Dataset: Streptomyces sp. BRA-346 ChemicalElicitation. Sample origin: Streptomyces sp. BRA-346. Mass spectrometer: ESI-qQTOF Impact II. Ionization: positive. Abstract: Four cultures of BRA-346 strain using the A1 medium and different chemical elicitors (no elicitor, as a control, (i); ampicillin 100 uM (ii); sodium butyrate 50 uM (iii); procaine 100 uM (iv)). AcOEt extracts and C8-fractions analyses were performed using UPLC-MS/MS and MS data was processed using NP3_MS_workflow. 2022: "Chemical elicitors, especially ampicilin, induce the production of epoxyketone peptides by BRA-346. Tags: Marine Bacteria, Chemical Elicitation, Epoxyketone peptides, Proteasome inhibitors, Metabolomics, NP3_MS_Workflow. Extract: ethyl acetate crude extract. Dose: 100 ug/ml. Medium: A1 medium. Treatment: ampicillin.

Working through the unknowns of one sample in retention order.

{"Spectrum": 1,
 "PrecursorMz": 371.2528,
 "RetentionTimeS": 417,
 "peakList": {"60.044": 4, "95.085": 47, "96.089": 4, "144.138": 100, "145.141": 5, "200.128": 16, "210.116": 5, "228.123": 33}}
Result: Ion C19H35N2O5+, likely [M+H]+ of C19H34N2O5; structure open.
Assigned peaks: 60.044 C2H6NO+ | 95.085 C7H11+ | 144.138 C8H18NO+ | 200.128 C10H18NO3+ (C9H17NO2 lost) | 228.123 C11H18NO4+ (C8H17NO lost)

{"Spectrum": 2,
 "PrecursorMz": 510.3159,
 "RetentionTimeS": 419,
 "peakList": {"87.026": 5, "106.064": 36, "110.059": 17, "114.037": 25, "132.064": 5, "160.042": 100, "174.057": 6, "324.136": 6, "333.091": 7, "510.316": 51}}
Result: Small ions: 110.059 C6H8NO+, 106.064 C7H8N+. No confident formula. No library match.

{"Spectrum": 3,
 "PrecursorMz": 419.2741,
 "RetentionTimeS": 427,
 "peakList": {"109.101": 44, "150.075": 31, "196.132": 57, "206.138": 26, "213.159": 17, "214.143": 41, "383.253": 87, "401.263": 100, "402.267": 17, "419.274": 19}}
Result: Ion formula probably C20H39N2O7+.
Assigned peaks: 109.101 C8H13+ | 150.075 C5H12NO4+ | 196.132 C11H18NO2+ | 206.138 C9H20NO4+ | 213.159 C11H21N2O2+ | 214.143 C11H20NO3+ | 383.253 C20H35N2O5+ (2 H2O lost) | 401.263 C20H37N2O6+ (H2O lost) | 419.274 C20H39N2O7+ precursor

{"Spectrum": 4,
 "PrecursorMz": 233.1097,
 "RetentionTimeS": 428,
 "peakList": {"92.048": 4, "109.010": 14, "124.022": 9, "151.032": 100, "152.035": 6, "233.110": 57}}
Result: Likely N-Cyclohexyl-1,3-benzothiazol-2-amine, c1ccc2sc(NC3CCCCC3)nc2c1 (C13H16N2S, [M+H]+). Class: Benzothiazoles.
Structure candidates for C13H16N2S [M+H]+, most likely first: N-Cyclohexyl-1,3-benzothiazol-2-amine, c1ccc2sc(NC3CCCCC3)nc2c1: 77% | something else: 23%
Assigned peaks: 109.010 C6H5S+ (C7H12N2 lost) | 124.022 C6H6NS+ (C7H11N lost) | 151.032 C7H7N2S+ from *Nc1nc2ccccc2s1 | 233.110 C13H17N2S+ precursor

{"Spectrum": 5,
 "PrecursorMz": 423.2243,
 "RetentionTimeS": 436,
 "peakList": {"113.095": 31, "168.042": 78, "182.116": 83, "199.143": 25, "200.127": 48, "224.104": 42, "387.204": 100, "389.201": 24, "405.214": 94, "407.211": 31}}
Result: Ion formula probably C20H36KN2O5+. This ion alone may not settle the call.
Assigned peaks: 113.095 C7H13O+ | 168.042 C6H11KNO2+ | 182.116 C10H16NO2+ | 199.143 C10H19N2O2+ | 200.127 C10H18NO3+ | 224.104 C10H19KNO2+ (C10H17NO3 lost) | 387.204 C20H32KN2O3+ (2 H2O lost) | 405.214 C20H34KN2O4+ (H2O lost)

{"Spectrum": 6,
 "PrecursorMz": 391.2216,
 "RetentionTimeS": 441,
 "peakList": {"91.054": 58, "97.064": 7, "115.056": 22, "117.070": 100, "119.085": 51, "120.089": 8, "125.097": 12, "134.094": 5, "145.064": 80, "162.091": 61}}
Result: Ion formula probably C21H31N2O5+.
Assigned peaks: 91.054 C7H7+ | 97.064 C6H9O+ | 117.070 C9H9+ | 119.085 C9H11+ | 145.064 C10H9O+ | 162.091 C10H12NO+

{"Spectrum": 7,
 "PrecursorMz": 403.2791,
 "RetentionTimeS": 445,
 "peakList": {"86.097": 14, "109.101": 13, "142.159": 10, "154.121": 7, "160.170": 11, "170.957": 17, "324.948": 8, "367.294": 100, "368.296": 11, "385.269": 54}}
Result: Ion formula C20H39N2O6+; adduct and structure open. This scan alone may not settle the call. Some main peaks are unassigned, so the spectrum may be mixed.

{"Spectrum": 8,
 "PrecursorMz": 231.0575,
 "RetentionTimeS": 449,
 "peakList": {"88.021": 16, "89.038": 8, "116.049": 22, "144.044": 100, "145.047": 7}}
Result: Tentatively 3-(4,5-dihydro-1,3-thiazole-2-carbonyl)-1H-indole, O=C(C1=NCCS1)c1c[nH]c2ccccc12 (C12H10N2OS, [M+H]+). Class: Indoles and derivatives.
Structure candidates for C12H10N2OS [M+H]+, most likely first: 3-(4,5-dihydro-1,3-thiazole-2-carbonyl)-1H-indole, O=C(C1=NCCS1)c1c[nH]c2ccccc12: 56% | something else: 44%
Assigned peaks: 88.021 C3H6NS+ (C9H5NO lost) | 89.038 C7H5+ (C5H6N2OS lost) | 116.049 C8H6N+ (C4H5NOS lost) | 144.044 C9H6NO+ (C3H5NS lost)

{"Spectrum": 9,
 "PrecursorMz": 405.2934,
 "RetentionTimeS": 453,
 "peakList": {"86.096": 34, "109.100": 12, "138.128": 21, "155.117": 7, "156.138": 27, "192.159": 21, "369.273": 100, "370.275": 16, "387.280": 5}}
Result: Tentatively CC(C)CCCCC(=O)NC(CO)C(=O)NC(CC(C)C)C(O)C(C)(O)CO or a related isomer (C20H40N2O6, [M+H]+). Class: Carboxylic acids and derivatives.
Structure candidates for C20H40N2O6 [M+H]+, most likely first: CC(C)CCCCC(=O)NC(CO)C(=O)NC(CC(C)C)C(O)C(C)(O)CO: 40% | something else: 60%
Assigned peaks: 86.096 C5H12N+ | 109.100 C8H13+ | 155.117 C8H15N2O+ | 156.138 C9H18NO+ | 192.159 C9H22NO3+ | 369.273 C20H37N2O4+ (2 H2O lost)

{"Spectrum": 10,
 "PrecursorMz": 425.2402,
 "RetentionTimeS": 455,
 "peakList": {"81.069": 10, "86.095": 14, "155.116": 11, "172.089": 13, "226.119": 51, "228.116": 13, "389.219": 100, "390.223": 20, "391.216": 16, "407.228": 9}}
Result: Mass differences fit 2 H2O to 389.219. Small ions: 81.069 C6H9+. No confident formula. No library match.

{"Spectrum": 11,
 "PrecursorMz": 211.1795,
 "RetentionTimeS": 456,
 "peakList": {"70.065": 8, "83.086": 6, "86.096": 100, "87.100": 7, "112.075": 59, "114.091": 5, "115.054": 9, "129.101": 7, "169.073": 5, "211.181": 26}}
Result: Likely N-cyclohexylpiperidine-1-carboxamide, O=C(NC1CCCCC1)N1CCCCC1 (C12H22N2O, [M+H]+).
Structure candidates for C12H22N2O [M+H]+, most likely first: N-cyclohexylpiperidine-1-carboxamide, O=C(NC1CCCCC1)N1CCCCC1: 71% | something else: 29%
Assigned peaks: 70.065 C4H8N+ (C8H15NO lost) | 83.086 C6H11+ from *C1CCCCC1 | 86.096 C5H12N+ from *N1CCCCC1 | 112.075 C6H10NO+ from *C(=O)N1CCCCC1 | 114.091 C6H12NO+ from *C(=O)N1CCCCC1 | 115.054 C9H7+ (C3H16N2O lost) | 129.101 C6H13N2O+ from *NC(=O)N1CCCCC1 | 211.181 C12H23N2O+ precursor

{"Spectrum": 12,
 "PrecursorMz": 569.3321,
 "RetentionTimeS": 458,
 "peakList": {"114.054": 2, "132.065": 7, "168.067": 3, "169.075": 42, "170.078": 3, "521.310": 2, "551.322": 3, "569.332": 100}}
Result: Small ions: 132.065 C5H10NO3+. Ranked ion formulas (unconfirmed): C34H46N2NaO4+ (89% of fragment height). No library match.

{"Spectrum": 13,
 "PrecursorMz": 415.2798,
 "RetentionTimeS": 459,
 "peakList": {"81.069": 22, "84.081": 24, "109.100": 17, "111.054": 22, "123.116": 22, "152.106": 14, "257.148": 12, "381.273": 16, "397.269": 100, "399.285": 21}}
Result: Ion C21H39N2O6+, likely [M+H]+ of C21H38N2O6; structure open.
Structure candidates for C21H38N2O6 [M+H]+, most likely first: Epopromycin B, CC(C)CCCCCC(=O)NC(CO)C(=O)NC(CC(C)C)C(=O)C1(CO)CO1: 31% | something else: 69%
Assigned peaks: 81.069 C6H9+ | 84.081 C5H10N+ | 109.100 C8H13+ | 111.054 C5H7N2O+ | 123.116 C9H15+ | 152.106 C9H14NO+ | 257.148 C12H21N2O4+ (C9H18O2 lost) | 397.269 C21H37N2O5+ (H2O lost)

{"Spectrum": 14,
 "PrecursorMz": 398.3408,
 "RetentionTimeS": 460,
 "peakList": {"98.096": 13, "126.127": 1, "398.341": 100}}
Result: Tentatively Solanidine, CC1CCC2C(C)C3C(CC4C5CC=C6CC(O)CCC6(C)C5CCC43C)N2C1 (C27H43NO, [M+H]+). Class: Steroids and steroid derivatives.
Structure candidates for C27H43NO [M+H]+, most likely first: Solanidine, CC1CCC2C(C)C3C(CC4C5CC=C6CC(O)CCC6(C)C5CCC43C)N2C1: 56% | CC1=C2CC3C(CC=C4CC(O)CCC43C)C2CCC1C(C)C1CCC(C)CN1: 5% | something else: 39%
Assigned peaks: 98.096 C6H12N+ | 126.127 C8H16N+ | 398.341 C27H44NO+ precursor

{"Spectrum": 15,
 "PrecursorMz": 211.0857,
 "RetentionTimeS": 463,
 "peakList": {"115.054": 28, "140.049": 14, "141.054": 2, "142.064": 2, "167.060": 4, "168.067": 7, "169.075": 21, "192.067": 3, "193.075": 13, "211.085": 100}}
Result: Tentatively 1-acetyl beta carboline, CC(=O)c1nccc2c1[nH]c1ccccc12 or a related isomer (C13H10N2O, [M+H]+).
Structure candidates for C13H10N2O [M+H]+, most likely first: 1-acetyl beta carboline, CC(=O)c1nccc2c1[nH]c1ccccc12: 48% | 1-(1H-perimidin-2-yl)ethanone, CC(=O)C1=Nc2cccc3cccc(c23)N1: 6% | 1-(9H-pyrido[3,4-b]indol-4-yl)ethanone, CC(=O)c1cncc2[nH]c3ccccc3c12: 3% | something else: 43%
Assigned peaks: 115.054 C9H7+ (C4H4N2O lost) | 140.049 C10H6N+ (C3H5NO lost) | 142.064 C10H8N+ (C3H3NO lost) | 167.060 C11H7N2+ (C2H4O lost) | 168.067 C11H8N2+• | 169.075 C11H9N2+ (C2H2O lost) | 193.075 C13H9N2+ (H2O lost) | 211.085 C13H11N2O+ precursor
